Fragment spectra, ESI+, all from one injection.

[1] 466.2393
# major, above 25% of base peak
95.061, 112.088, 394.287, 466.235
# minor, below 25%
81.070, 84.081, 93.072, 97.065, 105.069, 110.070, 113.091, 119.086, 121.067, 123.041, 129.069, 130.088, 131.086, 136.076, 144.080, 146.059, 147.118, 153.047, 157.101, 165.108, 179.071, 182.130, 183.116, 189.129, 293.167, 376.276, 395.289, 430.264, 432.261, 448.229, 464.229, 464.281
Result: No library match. Formula: undetermined. By mass alone: 136.076 C8H10NO+, 131.086 C10H11+, 95.061 C5H7N2+. tR 383 s.

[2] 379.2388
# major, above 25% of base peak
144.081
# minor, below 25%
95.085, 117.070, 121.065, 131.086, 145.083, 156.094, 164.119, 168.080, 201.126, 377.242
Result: Peaks explained: 144.081 C10H10N+, 131.086 C10H11+, 117.070 C9H9+. Ion formula probably C24H31N2O2+. tR 395 s.

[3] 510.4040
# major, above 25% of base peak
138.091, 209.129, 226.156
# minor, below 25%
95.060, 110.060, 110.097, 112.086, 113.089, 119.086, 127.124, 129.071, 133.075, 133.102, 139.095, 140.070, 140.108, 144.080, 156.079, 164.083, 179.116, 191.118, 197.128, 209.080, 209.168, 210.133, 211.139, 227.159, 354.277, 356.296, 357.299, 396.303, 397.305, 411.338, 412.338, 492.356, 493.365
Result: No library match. Formula: undetermined. By mass alone: 110.097 C7H12N+, 95.060 C5H7N2+. tR 383 s.

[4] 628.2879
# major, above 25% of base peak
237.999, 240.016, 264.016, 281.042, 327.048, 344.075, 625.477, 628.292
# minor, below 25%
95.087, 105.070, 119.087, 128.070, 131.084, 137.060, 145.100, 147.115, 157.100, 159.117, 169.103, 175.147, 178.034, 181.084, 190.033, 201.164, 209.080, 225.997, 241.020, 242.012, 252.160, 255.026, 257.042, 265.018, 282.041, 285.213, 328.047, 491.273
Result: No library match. Formula: undetermined. By mass alone: 159.117 C12H15+, 105.070 C8H9+. tR 400 s.

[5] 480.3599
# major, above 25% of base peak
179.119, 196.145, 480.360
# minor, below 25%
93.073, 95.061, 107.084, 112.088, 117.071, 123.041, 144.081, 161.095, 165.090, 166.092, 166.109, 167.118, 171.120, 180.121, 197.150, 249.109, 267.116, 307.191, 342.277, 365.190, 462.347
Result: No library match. Formula: undetermined. By mass alone: 144.081 C10H10N+, 95.061 C5H7N2+. tR 397 s.

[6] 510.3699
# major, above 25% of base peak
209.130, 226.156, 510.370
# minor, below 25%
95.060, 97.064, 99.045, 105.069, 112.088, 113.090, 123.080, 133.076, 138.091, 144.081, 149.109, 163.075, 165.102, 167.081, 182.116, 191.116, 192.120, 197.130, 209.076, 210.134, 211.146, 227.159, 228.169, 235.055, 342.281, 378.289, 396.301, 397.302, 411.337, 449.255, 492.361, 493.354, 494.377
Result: Ion formula probably C31H48N3O3+. tR 384 s.

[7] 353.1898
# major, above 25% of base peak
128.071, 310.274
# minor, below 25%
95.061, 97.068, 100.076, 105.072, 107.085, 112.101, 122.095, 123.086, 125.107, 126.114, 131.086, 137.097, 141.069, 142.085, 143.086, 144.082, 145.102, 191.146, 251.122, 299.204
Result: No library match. Formula: undetermined. By mass alone: 128.071 C6H10NO2+, 125.107 C7H13N2+, 100.076 C5H10NO+. tR 400 s.

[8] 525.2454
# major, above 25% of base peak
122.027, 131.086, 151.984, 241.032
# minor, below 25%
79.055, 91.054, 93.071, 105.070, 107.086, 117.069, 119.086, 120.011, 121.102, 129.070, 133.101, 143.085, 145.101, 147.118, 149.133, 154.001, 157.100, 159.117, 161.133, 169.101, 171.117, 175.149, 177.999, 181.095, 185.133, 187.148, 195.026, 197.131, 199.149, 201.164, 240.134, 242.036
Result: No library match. Formula candidates: C26H41N2O5S2+ (score 0.25, explains 91%). By mass alone: 159.117 C12H15+, 131.086 C10H11+, 91.054 C7H7+. Often a marker: 91.054 (benzyl or tropylium); isomers are possible. tR 387 s.

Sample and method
Mass spectrometer: maXis
Method: LC-MS/MS positive mode, maXis Q-ToF
Run type: standard
Material: synthetic N-acyl amide mixture from C20:5 fatty acid
Study: Synthetic mixtures of acyl amides
